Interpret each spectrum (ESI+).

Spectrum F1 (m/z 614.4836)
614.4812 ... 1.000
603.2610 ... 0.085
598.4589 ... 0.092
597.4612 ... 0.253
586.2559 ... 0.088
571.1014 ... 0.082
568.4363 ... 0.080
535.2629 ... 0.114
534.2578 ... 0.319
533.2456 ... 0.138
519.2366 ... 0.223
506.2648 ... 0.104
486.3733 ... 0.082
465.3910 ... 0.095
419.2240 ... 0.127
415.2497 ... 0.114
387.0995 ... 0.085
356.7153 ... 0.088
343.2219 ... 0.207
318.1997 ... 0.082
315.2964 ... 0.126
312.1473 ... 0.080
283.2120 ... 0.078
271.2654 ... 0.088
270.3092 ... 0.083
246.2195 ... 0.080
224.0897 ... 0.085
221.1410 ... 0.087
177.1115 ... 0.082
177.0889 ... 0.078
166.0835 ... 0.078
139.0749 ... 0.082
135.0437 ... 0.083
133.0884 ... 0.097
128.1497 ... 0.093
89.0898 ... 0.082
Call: Ion formula C31H68NO10+; adduct and structure open. A better scan would help confirm this. It comes off at 394 s.

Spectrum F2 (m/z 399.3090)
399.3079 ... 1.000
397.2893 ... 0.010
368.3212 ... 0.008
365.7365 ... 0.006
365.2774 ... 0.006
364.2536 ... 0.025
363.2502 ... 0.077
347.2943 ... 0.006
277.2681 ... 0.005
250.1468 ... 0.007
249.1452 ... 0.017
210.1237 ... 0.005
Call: Best ion formula, uncertain: C21H44NaO5+. This ion alone may not settle the call. It comes off at 403 s.

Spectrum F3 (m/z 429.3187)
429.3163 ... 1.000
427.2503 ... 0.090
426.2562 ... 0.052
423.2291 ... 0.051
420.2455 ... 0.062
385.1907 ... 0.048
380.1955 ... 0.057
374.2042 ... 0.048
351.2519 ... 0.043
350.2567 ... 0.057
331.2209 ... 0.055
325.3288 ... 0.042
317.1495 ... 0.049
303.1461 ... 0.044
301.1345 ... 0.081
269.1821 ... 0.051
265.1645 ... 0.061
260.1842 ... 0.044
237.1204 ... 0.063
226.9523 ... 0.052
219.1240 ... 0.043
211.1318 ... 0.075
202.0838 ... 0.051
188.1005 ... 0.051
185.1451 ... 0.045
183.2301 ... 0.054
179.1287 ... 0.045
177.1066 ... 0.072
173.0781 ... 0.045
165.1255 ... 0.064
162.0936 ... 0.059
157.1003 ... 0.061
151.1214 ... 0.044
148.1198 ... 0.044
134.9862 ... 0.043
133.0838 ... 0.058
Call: Best ion formula, uncertain: C22H46NaO6+. This ion alone may not settle the call. It comes off at 403 s.

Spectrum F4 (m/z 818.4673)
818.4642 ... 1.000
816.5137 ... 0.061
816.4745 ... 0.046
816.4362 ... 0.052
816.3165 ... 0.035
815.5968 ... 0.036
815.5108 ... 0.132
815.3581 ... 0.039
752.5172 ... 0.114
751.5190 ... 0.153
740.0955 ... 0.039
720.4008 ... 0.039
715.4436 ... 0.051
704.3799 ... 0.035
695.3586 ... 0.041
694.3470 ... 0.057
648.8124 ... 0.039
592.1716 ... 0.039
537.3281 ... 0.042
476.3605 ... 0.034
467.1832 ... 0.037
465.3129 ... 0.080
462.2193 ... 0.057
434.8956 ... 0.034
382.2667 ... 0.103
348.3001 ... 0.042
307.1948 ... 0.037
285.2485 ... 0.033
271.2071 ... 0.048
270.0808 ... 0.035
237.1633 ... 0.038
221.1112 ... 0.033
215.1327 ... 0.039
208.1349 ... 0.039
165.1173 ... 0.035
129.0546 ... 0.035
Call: Best ion formula, uncertain: C43H65N5NaO9+. This ion alone may not settle the call. It comes off at 410 s.
Peak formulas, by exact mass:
- 129.0546: C6H9O3+
- 208.1349: C12H18NO2+
- 818.4642: C43H65N5NaO9+ precursor

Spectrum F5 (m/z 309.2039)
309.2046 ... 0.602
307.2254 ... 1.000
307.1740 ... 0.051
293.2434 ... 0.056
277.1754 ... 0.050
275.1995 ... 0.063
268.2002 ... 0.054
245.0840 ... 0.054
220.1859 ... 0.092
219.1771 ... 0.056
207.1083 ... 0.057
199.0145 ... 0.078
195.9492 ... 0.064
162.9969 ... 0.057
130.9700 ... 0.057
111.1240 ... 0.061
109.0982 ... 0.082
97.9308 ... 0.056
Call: Best ion formula, uncertain: C16H30NaO4+. A better scan would help confirm this. Some main peaks are unassigned, so the spectrum may be mixed. It comes off at 412 s.

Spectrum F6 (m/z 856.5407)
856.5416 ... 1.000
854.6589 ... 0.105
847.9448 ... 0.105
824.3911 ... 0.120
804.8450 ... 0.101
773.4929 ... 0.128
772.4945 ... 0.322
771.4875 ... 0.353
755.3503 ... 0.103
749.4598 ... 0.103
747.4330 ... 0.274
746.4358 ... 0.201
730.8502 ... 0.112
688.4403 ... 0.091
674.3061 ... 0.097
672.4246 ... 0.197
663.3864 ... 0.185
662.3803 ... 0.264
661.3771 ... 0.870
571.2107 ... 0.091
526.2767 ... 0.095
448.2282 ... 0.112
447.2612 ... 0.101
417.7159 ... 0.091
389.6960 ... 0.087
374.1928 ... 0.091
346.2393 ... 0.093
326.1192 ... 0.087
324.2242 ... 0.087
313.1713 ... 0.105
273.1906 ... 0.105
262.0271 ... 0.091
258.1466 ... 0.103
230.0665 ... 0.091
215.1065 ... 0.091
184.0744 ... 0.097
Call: Best ion formula, uncertain: C44H75N5NaO10+. A better scan would help confirm this. It comes off at 417 s.

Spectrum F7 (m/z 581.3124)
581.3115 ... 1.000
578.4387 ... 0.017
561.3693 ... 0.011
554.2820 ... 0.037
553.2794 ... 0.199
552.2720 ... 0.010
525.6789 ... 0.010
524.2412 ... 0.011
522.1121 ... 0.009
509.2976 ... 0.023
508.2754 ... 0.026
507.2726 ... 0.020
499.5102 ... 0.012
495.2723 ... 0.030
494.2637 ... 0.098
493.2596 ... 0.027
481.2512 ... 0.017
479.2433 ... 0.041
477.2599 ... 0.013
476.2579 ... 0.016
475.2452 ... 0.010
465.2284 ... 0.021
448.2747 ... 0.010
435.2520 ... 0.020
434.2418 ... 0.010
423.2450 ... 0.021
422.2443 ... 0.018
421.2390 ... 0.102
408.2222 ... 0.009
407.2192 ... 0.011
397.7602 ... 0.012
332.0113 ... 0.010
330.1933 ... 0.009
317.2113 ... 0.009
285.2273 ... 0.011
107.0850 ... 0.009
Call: Likely formula C35H40N4O4 ([M+H]+, ion C35H41N4O4+). It comes off at 432 s.
Peak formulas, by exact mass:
- 107.0850: C8H11+
- 285.2273: C14H29N4O2+
- 317.2113: C20H29O3+
- 434.2418: C26H32N3O3+ (loss of C9H9NO)
- 448.2747: C31H34N3+ (loss of C4H7NO4)
- 475.2452: C31H31N4O+ (loss of C4H10O3)
- 477.2599: C31H33N4O+ (loss of C4H8O3)
- 479.2433: C30H31N4O2+ (loss of C5H10O2)
- 481.2512: C31H33N2O3+ (loss of C4H8N2O)
- 493.2596: C31H33N4O2+ (loss of C4H8O2)
- 495.2723: C31H35N4O2+ (loss of C4H6O2)
- 507.2726: C32H35N4O2+ (loss of C3H6O2)
- 553.2794: C33H37N4O4+ (loss of C2H4)
- 581.3115: C35H41N4O4+ precursor

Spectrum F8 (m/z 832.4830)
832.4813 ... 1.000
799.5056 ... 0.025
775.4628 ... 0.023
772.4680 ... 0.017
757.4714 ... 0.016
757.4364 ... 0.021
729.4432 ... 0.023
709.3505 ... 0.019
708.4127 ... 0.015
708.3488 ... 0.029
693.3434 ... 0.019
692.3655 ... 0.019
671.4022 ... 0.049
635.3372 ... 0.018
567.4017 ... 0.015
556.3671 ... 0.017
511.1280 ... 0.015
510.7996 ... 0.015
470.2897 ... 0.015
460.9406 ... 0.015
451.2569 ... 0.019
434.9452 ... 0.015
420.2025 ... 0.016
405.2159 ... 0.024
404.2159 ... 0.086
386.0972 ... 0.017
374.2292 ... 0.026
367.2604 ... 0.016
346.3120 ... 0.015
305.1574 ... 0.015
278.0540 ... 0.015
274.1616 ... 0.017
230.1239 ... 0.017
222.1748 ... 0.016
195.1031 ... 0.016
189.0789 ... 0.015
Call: Likely formula C44H67N5O9 ([M+Na]+, ion C44H67N5NaO9+). It comes off at 442 s.
Peak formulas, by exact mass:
- 195.1031: C11H15O3+
- 832.4813: C44H67N5NaO9+ precursor
Chance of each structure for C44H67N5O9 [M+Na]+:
- Pitipeptolide B, C=CCCCC1OC(=O)CNC(=O)C(C(C)CC)NC(=O)C2CCCN2C(=O)C(C(C)CC)OC(=O)C(Cc2ccccc2)N(C)C(=O)C(C(C)C)NC(=O)C1(C)C, p=0.38
- CCCCCC1OC(=O)CNC(=O)C(C(C)CC)NC(=O)C2CC=CN2C(=O)C(C(C)CC)OC(=O)C(Cc2ccccc2)N(C)C(=O)C(C(C)C)NC(=O)C1(C)C (in silico), p=0.03
- other, p=0.59

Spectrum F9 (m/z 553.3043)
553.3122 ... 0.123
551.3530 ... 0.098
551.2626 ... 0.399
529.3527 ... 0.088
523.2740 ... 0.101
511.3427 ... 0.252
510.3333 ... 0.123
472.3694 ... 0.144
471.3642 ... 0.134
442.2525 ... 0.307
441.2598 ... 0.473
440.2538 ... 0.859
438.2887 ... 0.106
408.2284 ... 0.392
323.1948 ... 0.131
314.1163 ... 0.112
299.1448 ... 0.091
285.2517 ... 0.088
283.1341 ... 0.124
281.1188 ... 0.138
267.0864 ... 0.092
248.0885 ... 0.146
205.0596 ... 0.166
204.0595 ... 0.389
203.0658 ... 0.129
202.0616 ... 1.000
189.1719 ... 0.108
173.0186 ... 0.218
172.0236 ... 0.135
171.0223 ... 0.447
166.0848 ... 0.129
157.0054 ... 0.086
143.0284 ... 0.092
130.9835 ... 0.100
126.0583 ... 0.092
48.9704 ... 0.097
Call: Best ion formula, uncertain: C29H46ClN2O6+. It comes off at 451 s.
Peak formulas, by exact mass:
- 157.0054: C7H6ClO2+
- 166.0848: C9H12NO2+
- 173.0186: C5H5N2O5+
- 202.0616: C9H13ClNO2+
- 204.0595: C12H11ClN+
- 205.0596: C10H9N2O3+
- 281.1188: C18H17O3+
- 283.1341: C18H19O3+
- 285.2517: C16H33N2O2+
- 299.1448: C22H19O+
- 314.1163: C15H21ClNO4+
- 408.2284: C23H35ClNO3+ (loss of C6H11NO3)
- 440.2538: C24H39ClNO4+ (loss of C5H7NO2)
- 442.2525: C27H37ClNO2+ (loss of C2H9NO4)
Chance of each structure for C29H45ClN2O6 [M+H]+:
- Malyngamide A, CCCCCCCC(CC=CCCC(=O)N(C)CC(=CCl)CC(=CC(=O)N1CC(OC)=CC1=O)OC)OC, p=0.45
- other, p=0.55

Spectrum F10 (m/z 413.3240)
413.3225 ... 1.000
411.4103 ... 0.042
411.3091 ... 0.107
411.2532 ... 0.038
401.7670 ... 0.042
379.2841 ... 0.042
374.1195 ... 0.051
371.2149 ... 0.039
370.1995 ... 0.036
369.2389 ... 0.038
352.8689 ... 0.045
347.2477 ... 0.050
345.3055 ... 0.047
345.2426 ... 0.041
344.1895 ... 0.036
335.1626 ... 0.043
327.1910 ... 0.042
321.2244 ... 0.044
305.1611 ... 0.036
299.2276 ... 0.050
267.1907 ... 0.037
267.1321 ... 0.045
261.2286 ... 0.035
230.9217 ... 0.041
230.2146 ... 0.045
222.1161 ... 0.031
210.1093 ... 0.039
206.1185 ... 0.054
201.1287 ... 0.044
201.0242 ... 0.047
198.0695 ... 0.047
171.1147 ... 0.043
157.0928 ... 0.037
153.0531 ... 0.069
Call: Ion formula C22H46NaO5+; adduct and structure open. This ion alone may not settle the call. It comes off at 484 s.

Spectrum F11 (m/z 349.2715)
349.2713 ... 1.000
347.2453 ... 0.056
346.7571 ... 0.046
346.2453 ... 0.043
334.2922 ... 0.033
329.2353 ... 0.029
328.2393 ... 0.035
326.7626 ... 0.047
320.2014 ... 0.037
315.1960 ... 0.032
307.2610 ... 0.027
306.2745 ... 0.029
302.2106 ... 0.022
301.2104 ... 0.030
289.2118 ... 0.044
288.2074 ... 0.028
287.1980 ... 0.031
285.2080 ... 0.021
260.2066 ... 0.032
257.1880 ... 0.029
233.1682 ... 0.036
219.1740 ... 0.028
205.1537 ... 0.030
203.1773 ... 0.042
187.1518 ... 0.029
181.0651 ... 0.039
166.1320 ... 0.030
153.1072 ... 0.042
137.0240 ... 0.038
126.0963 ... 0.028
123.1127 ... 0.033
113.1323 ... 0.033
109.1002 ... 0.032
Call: Best ion formula, uncertain: C22H37O3+. A better scan would help confirm this. It comes off at 487 s.

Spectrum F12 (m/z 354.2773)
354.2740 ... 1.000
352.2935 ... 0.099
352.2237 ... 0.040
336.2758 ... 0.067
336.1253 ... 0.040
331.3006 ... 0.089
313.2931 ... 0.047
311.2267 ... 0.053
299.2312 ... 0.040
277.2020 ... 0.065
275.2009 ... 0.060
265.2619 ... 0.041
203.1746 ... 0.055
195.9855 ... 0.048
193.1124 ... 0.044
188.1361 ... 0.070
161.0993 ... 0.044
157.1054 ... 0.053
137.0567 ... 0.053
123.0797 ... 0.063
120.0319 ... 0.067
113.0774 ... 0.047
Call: Best ion formula, uncertain: C22H37NNaO+. This ion alone may not settle the call. It comes off at 507 s.

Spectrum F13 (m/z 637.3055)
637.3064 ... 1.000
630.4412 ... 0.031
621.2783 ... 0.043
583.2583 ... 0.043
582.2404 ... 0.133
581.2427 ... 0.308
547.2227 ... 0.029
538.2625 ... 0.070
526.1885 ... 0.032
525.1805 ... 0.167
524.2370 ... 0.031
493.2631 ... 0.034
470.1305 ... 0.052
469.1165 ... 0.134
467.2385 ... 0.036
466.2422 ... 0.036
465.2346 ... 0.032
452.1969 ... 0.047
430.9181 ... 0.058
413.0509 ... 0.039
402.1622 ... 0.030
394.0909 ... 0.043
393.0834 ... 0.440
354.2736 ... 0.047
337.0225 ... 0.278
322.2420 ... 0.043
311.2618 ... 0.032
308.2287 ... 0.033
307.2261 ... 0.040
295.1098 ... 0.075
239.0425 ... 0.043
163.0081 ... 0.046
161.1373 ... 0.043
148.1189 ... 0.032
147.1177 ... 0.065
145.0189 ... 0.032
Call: Best ion formula, uncertain: C33H51O8P2+. A better scan would help confirm this. It comes off at 509 s.
Peak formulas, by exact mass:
- 147.1177: C11H15+
- 239.0425: C4H17O7P2+
- 307.2261: C19H31O3+
- 393.0834: C15H23O8P2+
- 413.0509: C17H19O8P2+
- 469.1165: C21H27O8P2+ (loss of C12H24)
- 525.1805: C25H35O8P2+ (loss of C8H16)
- 581.2427: C29H43O8P2+ (loss of C4H8)
- 583.2583: C29H45O8P2+ (loss of C4H6)
- 621.2783: C32H47O8P2+ (loss of CH4)
- 637.3064: C33H51O8P2+ precursor
Chance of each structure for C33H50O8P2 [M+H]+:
- CC(C)(C)c1ccc(OP2(=O)OCC3(CO2)COP(=O)(Oc2ccc(C(C)(C)C)cc2C(C)(C)C)OC3)c(C(C)(C)C)c1, p=0.30
- other, p=0.70

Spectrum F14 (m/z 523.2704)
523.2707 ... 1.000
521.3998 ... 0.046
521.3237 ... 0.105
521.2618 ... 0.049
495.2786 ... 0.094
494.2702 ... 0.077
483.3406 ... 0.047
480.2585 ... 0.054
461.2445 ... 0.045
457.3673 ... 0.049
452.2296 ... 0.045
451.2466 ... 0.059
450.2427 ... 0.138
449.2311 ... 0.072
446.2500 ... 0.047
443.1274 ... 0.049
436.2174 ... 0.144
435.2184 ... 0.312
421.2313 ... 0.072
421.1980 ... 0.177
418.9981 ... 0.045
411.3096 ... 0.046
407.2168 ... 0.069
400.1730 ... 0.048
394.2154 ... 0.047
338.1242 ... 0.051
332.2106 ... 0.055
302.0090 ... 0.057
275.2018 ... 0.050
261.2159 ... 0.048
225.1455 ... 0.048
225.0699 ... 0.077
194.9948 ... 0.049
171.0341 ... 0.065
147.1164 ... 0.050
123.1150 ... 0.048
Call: Likely formula C32H34N4O3 ([M+H]+, ion C32H35N4O3+). Class: Tetrapyrroles and derivatives. A better scan would help confirm this. It comes off at 522 s.
Peak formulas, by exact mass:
- 123.1150: C9H15+
- 147.1164: C11H15+
- 275.2018: C18H27O2+
- 332.2106: C22H26N3+ (loss of C10H9NO3)
- 400.1730: C29H22NO+ (loss of C3H13N3O2)
- 421.1980: C27H25N4O+ (loss of C5H10O2)
- 421.2313: C29H29N2O+ (loss of C3H6N2O2)
- 435.2184: C28H27N4O+ (loss of C4H8O2)
- 449.2311: C29H29N4O+ (loss of C3H6O2)
- 450.2427: C31H32NO2+ (loss of CH3N3O)
- 452.2296: C29H30N3O2+ (loss of C3H5NO)
- 495.2786: C31H35N4O2+ (loss of CO)
- 523.2707: C32H35N4O3+ precursor

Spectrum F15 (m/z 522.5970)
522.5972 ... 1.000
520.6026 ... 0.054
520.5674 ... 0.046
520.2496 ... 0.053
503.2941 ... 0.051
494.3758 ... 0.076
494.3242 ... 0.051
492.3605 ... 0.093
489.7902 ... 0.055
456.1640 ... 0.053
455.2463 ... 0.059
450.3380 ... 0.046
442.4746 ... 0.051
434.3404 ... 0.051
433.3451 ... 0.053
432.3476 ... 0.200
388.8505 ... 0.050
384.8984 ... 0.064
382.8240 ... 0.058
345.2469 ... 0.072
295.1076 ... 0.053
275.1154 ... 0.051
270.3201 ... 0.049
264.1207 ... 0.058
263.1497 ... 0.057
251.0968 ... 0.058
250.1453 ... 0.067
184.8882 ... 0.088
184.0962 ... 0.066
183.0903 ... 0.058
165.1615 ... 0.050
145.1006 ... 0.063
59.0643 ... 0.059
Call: Best ion formula, uncertain: C36H76N+. A better scan would help confirm this. It comes off at 574 s.

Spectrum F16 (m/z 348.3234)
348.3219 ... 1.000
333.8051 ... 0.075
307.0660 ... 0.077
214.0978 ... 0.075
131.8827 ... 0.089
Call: Ion formula C21H43NNaO+; adduct and structure open. This ion alone may not settle the call. It comes off at 576 s.

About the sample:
Organism or sample type: Cyanobacteria
MS platform: maXis
Preparation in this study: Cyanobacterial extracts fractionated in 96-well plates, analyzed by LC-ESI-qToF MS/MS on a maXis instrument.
Method: LC-ESI-qToF MS/MS, maXis
Data set: Cyanobacteria
Repository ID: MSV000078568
